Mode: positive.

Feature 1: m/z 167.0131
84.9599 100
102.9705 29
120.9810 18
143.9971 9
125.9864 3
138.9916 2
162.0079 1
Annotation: Reads as inorganic or metal-containing ion. Estimated probability 0.80. RT = 1.9 min

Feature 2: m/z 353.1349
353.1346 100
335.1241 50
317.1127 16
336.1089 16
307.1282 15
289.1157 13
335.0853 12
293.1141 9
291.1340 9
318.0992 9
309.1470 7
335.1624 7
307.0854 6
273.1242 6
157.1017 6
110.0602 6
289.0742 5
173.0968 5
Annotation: Ion formula probably C16H21N2O7+. Estimated probability 0.85. RT = 1.9 min.
Peaks: 110.0602 C6H8NO+; 157.1017 C12H13+; 173.0968 C12H13O+; 273.1242 C15H17N2O3+ (CH4O4 lost); 289.1157 C12H19NO7+•; 291.1340 C15H19N2O4+ (CH2O3 lost); 293.1141 C14H17N2O5+ (C2H4O2 lost); 307.1282 C15H19N2O5+ (CH2O2 lost); 317.1127 C16H17N2O5+ (2 H2O lost); 335.1241 C16H19N2O6+ (H2O lost); 336.1089 C16H18NO7+ (NH3 lost); 353.1346 C16H21N2O7+ precursor

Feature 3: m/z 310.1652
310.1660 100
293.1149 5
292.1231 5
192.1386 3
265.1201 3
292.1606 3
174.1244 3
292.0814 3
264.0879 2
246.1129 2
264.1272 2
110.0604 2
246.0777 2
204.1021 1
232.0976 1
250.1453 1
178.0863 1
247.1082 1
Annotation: Reads as metal adduct ion. Estimated probability 0.57. RT = 1.9 min

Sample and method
Source given for the study: environmental samples
Acquired on: Q Exactive
Method: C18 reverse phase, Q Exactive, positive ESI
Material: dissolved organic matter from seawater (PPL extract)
Extract: solid phase extraction (PPL), methanol
Project: Lab ETNP 2017 and 2018
Keywords: DOM, marine metabolomes
Repository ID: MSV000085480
